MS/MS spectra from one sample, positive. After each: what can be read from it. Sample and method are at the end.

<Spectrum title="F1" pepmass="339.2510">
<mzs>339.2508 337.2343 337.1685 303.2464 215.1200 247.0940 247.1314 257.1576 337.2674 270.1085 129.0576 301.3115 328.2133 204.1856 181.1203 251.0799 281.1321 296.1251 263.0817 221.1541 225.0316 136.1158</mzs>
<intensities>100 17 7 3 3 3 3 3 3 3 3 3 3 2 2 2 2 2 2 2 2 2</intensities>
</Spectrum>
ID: Ion formula probably C20H35O4+. This scan alone may not settle the call. Observed at 318 s.

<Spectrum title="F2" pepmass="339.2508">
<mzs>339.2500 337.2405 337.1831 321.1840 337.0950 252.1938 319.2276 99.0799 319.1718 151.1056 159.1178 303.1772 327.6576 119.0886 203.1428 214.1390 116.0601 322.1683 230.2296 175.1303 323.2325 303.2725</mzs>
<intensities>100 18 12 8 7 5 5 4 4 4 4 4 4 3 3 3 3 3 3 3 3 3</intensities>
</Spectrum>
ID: Ion formula probably C18H36NaO4+. This scan alone may not settle the call. Observed at 319 s.

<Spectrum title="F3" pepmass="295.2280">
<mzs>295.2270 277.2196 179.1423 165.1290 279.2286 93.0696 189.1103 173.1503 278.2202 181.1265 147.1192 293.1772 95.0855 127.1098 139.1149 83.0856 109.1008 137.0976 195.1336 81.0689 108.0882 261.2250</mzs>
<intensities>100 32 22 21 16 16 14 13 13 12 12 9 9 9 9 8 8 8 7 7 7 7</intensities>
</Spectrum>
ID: The ion is C18H31O3+. This scan alone may not settle the call. Observed at 307 s.

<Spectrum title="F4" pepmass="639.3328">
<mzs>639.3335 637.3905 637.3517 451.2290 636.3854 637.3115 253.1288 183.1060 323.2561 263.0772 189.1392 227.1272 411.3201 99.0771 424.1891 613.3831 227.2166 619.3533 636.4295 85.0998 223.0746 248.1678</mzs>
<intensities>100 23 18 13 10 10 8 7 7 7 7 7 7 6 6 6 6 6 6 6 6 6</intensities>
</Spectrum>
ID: Ion formula probably C31H52NaO12+. This scan alone may not settle the call. Observed at 315 s.

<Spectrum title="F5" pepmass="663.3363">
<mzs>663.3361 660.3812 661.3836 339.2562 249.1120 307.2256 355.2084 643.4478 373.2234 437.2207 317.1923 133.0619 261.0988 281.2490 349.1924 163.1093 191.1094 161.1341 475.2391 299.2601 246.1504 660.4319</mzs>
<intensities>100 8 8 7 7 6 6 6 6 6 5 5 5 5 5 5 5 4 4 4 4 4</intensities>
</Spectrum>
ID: Ion formula probably C33H52NaO12+. This scan alone may not settle the call. Observed at 324 s.

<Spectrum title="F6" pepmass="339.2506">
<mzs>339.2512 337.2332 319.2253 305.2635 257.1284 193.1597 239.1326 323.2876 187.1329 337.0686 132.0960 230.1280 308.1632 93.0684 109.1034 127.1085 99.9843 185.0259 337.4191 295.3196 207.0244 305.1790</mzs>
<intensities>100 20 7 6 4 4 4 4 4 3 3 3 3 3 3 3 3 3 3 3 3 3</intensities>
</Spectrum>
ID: Ion formula probably C18H36NaO4+. Observed at 317 s.

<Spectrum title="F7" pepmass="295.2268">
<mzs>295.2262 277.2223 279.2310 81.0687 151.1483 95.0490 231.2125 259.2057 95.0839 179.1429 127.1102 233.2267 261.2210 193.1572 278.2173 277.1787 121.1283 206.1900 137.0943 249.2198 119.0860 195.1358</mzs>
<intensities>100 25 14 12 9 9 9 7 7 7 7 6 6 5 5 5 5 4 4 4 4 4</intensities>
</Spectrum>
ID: Ion formula probably C18H31O3+. Observed at 307 s.

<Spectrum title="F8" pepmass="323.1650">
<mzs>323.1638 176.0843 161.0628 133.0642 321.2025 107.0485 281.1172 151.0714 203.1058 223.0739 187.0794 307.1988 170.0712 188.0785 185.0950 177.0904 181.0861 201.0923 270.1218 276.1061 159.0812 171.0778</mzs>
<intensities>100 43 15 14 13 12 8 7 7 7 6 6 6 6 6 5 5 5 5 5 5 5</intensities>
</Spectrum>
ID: Ion formula probably C21H23O3+. This scan alone may not settle the call. Observed at 307 s.

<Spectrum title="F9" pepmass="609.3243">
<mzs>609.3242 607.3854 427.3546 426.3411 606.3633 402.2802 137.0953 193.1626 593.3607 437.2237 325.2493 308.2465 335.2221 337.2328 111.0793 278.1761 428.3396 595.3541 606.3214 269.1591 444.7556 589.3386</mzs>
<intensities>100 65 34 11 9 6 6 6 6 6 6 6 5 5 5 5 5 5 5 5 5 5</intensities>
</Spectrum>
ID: Ion formula probably C30H50NaO11+. Another ion of the same compound would help confirm this. Observed at 322 s.

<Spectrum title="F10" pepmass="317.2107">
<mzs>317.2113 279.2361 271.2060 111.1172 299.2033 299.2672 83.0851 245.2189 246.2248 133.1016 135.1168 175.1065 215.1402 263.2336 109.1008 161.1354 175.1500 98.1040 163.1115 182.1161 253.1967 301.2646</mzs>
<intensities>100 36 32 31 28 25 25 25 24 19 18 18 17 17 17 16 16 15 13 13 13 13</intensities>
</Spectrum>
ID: Likely formula C20H28O3 ([M+H]+, ion C20H29O3+). Much of the strong signal is not assigned to this ion. Observed at 320 s.

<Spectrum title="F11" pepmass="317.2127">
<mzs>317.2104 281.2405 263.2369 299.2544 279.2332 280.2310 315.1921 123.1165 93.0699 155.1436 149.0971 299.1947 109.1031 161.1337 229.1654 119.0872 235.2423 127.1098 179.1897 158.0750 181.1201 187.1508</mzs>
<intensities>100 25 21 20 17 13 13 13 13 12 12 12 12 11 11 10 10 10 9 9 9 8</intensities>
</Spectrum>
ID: The ion is C20H29O3+. This scan alone may not settle the call. Much of the strong signal is not assigned to this ion. Observed at 321 s.

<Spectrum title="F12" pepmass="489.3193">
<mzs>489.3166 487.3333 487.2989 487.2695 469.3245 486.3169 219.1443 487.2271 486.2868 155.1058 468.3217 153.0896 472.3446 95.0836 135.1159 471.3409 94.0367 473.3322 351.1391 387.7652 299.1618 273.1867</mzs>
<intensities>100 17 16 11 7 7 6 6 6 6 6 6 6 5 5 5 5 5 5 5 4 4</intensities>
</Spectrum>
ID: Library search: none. Formula: undetermined. Fragments with one fitting formula: 135.1159 C10H15+. Observed at 314 s.

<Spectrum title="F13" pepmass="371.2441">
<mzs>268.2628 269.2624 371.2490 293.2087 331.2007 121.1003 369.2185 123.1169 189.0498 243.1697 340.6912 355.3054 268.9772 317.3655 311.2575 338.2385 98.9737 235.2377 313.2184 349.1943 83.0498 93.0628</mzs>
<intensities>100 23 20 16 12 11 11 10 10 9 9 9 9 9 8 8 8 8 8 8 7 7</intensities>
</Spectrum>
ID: Ion formula probably C20H35O6+. This scan alone may not settle the call. Much of the strong signal is not assigned to this ion. Observed at 316 s.

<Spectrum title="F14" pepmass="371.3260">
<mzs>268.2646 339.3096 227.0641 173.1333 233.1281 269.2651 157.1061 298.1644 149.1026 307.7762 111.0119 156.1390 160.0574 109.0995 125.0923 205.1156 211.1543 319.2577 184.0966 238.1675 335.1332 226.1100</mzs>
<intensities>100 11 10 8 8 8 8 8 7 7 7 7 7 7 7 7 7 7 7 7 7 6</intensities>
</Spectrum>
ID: The ion is C21H43N2O3+. This scan alone may not settle the call. Observed at 312 s.

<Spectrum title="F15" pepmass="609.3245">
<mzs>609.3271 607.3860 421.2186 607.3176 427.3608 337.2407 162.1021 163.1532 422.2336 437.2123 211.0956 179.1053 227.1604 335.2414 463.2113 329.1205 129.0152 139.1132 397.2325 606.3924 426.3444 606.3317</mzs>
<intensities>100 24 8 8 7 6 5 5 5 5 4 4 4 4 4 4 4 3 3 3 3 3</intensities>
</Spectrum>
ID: Ion formula probably C30H50NaO11+. Another ion of the same compound would help confirm this. Observed at 323 s.

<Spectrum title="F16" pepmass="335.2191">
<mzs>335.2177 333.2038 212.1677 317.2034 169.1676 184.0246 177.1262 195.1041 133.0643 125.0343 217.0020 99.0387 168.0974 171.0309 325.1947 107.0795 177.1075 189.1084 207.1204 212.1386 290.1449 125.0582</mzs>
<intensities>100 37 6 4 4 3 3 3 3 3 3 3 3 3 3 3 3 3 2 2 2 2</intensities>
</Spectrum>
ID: Likely formula C18H32O4 ([M+Na]+, ion C18H32NaO4+). Observed at 308 s.

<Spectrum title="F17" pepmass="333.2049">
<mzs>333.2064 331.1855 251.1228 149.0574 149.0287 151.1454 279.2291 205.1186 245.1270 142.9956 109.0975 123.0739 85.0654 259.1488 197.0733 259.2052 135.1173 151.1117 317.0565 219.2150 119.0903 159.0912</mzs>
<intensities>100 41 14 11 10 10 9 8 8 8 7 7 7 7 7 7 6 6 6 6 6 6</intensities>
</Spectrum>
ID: Ion formula probably C20H29O4+. The call may need more than this one scan. Observed at 311 s.

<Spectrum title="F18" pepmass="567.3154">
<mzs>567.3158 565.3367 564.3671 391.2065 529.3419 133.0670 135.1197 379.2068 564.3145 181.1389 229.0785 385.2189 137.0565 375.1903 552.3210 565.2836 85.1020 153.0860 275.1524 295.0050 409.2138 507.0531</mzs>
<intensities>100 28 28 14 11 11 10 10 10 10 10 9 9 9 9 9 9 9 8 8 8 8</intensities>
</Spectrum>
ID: Ion formula probably C28H48NaO10+. This scan alone may not settle the call. Observed at 306 s.

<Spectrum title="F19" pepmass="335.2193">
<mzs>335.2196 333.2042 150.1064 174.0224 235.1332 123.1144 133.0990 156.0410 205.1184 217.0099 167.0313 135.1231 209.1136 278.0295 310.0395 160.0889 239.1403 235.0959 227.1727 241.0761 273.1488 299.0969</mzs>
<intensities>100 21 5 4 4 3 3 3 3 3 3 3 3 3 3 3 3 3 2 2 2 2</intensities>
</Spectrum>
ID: Ion formula probably C18H32NaO4+. Observed at 307 s.

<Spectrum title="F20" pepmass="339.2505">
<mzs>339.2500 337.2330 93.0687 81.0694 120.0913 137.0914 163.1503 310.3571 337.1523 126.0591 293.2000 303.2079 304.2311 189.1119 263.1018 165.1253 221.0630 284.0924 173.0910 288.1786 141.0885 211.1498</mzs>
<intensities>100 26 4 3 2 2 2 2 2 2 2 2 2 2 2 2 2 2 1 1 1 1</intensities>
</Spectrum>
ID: Ion formula probably C18H36NaO4+. Observed at 324 s.

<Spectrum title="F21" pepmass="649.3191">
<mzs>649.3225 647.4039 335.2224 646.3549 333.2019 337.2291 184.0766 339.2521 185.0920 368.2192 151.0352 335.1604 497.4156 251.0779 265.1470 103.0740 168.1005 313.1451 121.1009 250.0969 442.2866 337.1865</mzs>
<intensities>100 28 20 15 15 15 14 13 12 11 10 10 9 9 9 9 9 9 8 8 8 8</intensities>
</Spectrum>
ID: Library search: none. Formula: undetermined. Fragments with one fitting formula: 121.1009 C9H13+. Observed at 315 s.

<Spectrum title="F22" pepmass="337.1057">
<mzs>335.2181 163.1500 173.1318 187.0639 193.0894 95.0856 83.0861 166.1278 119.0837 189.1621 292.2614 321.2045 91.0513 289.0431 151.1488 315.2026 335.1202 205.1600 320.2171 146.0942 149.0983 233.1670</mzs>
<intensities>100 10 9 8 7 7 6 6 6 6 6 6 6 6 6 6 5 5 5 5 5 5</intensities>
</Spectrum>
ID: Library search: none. Formula: undetermined. Fragments with one fitting formula: 95.0856 C7H11+, 83.0861 C6H11+. Observed at 313 s.
